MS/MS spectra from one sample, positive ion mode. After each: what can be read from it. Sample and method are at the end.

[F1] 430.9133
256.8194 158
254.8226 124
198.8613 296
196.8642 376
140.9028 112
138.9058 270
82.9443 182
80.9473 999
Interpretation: Reads as inorganic or metal-containing ion. Observed at 35 s.

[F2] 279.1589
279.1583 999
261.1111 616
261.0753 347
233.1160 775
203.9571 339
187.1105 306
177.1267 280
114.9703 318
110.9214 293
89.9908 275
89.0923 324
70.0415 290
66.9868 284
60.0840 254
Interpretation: Likely formula C16H22O4 ([M+H]+, ion C16H23O4+). Observed at 31 s.

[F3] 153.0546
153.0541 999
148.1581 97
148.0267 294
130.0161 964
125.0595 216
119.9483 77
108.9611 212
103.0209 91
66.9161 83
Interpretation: Ion formula C8H9O3+; adduct and structure open. This scan alone may not settle the call. Observed at 34 s.

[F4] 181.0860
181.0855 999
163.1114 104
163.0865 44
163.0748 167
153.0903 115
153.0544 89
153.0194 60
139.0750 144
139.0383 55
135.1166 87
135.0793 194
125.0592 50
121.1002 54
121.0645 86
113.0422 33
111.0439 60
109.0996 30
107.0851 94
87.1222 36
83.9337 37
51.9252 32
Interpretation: Likely formula C10H12O3 ([M+H]+, ion C10H13O3+). Observed at 24 s.
Assigned peaks: 107.0851 C8H11+ loss of C2H2O3; 111.0439 C6H7O2+ loss of C4H6O; 121.0645 C8H9O+ loss of C2H4O2; 125.0592 C7H9O2+ loss of C3H4O; 135.0793 C9H11O+ loss of CH2O2; 139.0383 C7H7O3+ loss of C3H6; 139.0750 C8H11O2+ loss of C2H2O; 153.0544 C8H9O3+ loss of C2H4; 153.0903 C9H13O2+ loss of CO; 163.0748 C10H11O2+ loss of H2O; 181.0855 C10H13O3+ precursor

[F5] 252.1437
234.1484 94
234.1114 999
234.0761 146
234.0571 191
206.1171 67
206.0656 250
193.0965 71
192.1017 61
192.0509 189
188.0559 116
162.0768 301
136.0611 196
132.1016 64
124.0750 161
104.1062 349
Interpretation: Best ion formula, uncertain: C10H22NO6+. This scan alone may not settle the call. Observed at 37 s.

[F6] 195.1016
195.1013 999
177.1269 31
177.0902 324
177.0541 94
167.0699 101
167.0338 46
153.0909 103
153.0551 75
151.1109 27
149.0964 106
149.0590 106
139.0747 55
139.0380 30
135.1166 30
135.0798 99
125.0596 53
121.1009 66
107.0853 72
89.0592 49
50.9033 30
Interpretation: Likely formula C11H14O3 ([M+H]+, ion C11H15O3+). Observed at 18 s.
Assigned peaks: 107.0853 C8H11+ loss of C3H4O3; 121.1009 C9H13+ loss of C2H2O3; 125.0596 C7H9O2+ loss of C4H6O; 135.0798 C9H11O+ loss of C2H4O2; 139.0380 C7H7O3+ loss of C4H8; 139.0747 C8H11O2+ loss of C3H4O; 149.0590 C9H9O2+ loss of C2H6O; 151.1109 C10H15O+ loss of CO2; 153.0909 C9H13O2+ loss of C2H2O; 167.0699 C9H11O3+ loss of C2H4; 177.0902 C11H13O2+ loss of H2O; 195.1013 C11H15O3+ precursor

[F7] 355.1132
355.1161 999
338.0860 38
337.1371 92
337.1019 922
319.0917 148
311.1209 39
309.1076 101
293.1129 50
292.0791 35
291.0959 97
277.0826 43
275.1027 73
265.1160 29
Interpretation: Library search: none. Formula: undetermined. Losses from the precursor: H2O to 337.1019, 2 H2O to 319.0917, CH2O2 + H2O to 291.0959. Observed at 55 s.

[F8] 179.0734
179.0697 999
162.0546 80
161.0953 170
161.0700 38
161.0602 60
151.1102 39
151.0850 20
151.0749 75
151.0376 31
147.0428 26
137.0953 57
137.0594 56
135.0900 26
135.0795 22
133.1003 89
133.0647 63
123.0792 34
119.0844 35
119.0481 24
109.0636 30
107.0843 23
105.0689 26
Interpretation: Ion formula C7H15O3S+; adduct and structure open. This scan alone may not settle the call. Observed at 37 s.

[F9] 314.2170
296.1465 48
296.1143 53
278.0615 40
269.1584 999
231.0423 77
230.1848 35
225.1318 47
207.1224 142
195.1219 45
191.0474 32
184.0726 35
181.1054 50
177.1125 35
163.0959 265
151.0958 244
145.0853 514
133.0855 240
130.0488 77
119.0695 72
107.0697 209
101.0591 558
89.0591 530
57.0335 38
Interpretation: Likely formula C13H28O7 ([M+NH4]+, ion C13H32NO7+). Observed at 56 s.
Assigned peaks: 89.0591 C4H9O2+; 101.0591 C5H9O2+; 107.0697 C4H11O3+; 119.0695 C5H11O3+ loss of C8H21NO4; 145.0853 C7H13O3+ loss of C6H19NO4; 151.0958 C6H15O4+ loss of C7H17NO3; 163.0959 C7H15O4+ loss of C6H17NO3; 181.1054 C7H17O5+ loss of C6H15NO2; 195.1219 C8H19O5+ loss of C5H13NO2; 225.1318 C9H21O6+ loss of C4H11NO; 269.1584 C11H25O7+ loss of C2H7N

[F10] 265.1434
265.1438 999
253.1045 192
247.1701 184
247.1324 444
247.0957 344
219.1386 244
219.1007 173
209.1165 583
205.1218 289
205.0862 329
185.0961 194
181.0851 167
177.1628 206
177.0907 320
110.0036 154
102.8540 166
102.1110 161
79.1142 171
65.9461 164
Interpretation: Ion formula C15H21O4+; adduct and structure open. Observed at 12 s.

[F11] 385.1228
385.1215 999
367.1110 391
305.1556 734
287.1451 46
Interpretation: Tentatively hexaethylene glycol monophosphate, O=P(O)(O)OCCOCCOCCOCCOCCOCCO or a related isomer (C12H27O10P, [M+Na]+). Class: Organic phosphoric acids and derivatives. Observed at 41 s.
Candidates for C12H27O10P [M+Na]+, with the chance of each: hexaethylene glycol monophosphate, O=P(O)(O)OCCOCCOCCOCCOCCOCCO: 0.43; not listed: 0.57
Assigned peaks: 287.1451 C12H24NaO6+ loss of H3PO4; 305.1556 C12H26NaO7+ loss of HPO3; 367.1110 C12H25NaO9P+ loss of H2O; 385.1215 C12H27NaO10P+ precursor

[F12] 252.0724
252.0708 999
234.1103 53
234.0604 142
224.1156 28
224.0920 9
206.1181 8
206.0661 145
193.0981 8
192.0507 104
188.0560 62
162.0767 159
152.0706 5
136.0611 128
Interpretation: [M+H]+ of C9H9N5O4; best candidate, uncertain: 2-(9H-purin-6-ylamino)butanedioic acid, O=C(O)CC(Nc1ncnc2[nH]cnc12)C(=O)O. Class: Carboxylic acids and derivatives. Observed at 51 s.
Candidates for C9H9N5O4 [M+H]+, with the chance of each: 2-(9H-purin-6-ylamino)butanedioic acid, O=C(O)CC(Nc1ncnc2[nH]cnc12)C(=O)O: 0.69; not listed: 0.31
Assigned peaks: 136.0611 C5H6N5+ loss of C4H4O4; 162.0767 C7H8N5+ loss of C2H2O4; 188.0560 C8H6N5O+ loss of CH2O2 + H2O; 192.0507 C7H6N5O2+ loss of C2H4O2; 206.0661 C8H8N5O2+ loss of CH2O2; 234.0604 C9H8N5O3+ loss of H2O; 252.0708 C9H10N5O4+ precursor

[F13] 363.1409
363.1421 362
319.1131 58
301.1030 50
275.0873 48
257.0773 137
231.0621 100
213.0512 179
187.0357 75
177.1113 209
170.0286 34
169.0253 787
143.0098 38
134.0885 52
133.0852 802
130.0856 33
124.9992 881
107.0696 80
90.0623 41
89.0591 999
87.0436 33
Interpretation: [M+H]+ of C12H27O10P; best candidate, uncertain: hexaethylene glycol monophosphate, O=P(O)(O)OCCOCCOCCOCCOCCOCCO. Class: Organic phosphoric acids and derivatives. Observed at 40 s.
Candidates for C12H27O10P [M+H]+, with the chance of each: hexaethylene glycol monophosphate, O=P(O)(O)OCCOCCOCCOCCOCCOCCO: 0.65; bis[2-[2-(2-hydroxyethoxy)ethoxy]ethyl] hydrogen phosphate, O=P(O)(OCCOCCOCCO)OCCOCCOCCO: 0.11; not listed: 0.24
Assigned peaks: 89.0591 C4H9O2+; 107.0696 C4H11O3+; 124.9992 C2H6O4P+; 169.0253 C4H10O5P+ loss of C8H18O5; 187.0357 C4H12O6P+ loss of C8H16O4; 213.0512 C6H14O6P+ loss of C6H14O4; 231.0621 C6H16O7P+ loss of C6H12O3; 257.0773 C8H18O7P+ loss of C4H10O3; 275.0873 C8H20O8P+ loss of C4H8O2; 301.1030 C10H22O8P+ loss of C2H6O2; 319.1131 C10H24O9P+ loss of C2H4O; 363.1421 C12H28O10P+ precursor

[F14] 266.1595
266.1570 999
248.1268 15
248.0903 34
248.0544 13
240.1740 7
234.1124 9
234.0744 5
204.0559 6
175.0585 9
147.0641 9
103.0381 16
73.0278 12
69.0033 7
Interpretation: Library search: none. Formula: undetermined. Small ions: 103.0381 C4H7O3+, 73.0278 C3H5O2+. Observed at 50 s.

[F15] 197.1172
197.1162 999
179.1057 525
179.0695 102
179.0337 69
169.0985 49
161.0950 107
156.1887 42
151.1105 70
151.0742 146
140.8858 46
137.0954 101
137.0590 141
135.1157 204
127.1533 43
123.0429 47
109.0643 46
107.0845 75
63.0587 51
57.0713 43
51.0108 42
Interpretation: Likely Loliolide, CC1(C)CC(O)CC2(C)OC(=O)C=C12 or a close isomer (C11H16O3, [M+H]+). Class: Benzofurans. Observed at 25 s.
Candidates for C11H16O3 [M+H]+, with the chance of each: Loliolide, CC1(C)CC(O)CC2(C)OC(=O)C=C12: 0.42; not listed: 0.58
Assigned peaks: 107.0845 C8H11+ loss of C3H6O3; 109.0643 C7H9O+ loss of C4H8O2; 123.0429 C7H7O2+ loss of C4H10O; 135.1157 C10H15+ loss of CH2O3; 137.0590 C8H9O2+ loss of C3H8O; 137.0954 C9H13O+ loss of C2H4O2; 151.0742 C9H11O2+ loss of C2H6O; 151.1105 C10H15O+ loss of CH2O2; 161.0950 C11H13O+ loss of 2 H2O; 179.1057 C11H15O2+ loss of H2O; 197.1162 C11H17O3+ precursor

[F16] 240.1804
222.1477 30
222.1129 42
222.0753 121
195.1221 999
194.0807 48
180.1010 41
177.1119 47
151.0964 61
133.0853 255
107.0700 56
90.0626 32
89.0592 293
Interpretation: [M+NH4]+ of C10H22O5, probably 3,6,9,12-Tetraoxatetradecan-1-ol, CCOCCOCCOCCOCCO. Class: Organooxygen compounds. This scan alone may not settle the call. Observed at 57 s.
Candidates for C10H22O5 [M+NH4]+, with the chance of each: 3,6,9,12-Tetraoxatetradecan-1-ol, CCOCCOCCOCCOCCO: 0.72; not listed: 0.28
Assigned peaks: 89.0592 C4H9O2+ loss of C6H17NO3; 107.0700 C4H11O3+ (piece *OCCOCCO); 151.0964 C6H15O4+ (piece *OCCOCCOCCO); 195.1221 C8H19O5+ loss of C2H7N

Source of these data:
Source given for the study: environmental samples
Instrument: LTQ Orbitrap Elite
Sample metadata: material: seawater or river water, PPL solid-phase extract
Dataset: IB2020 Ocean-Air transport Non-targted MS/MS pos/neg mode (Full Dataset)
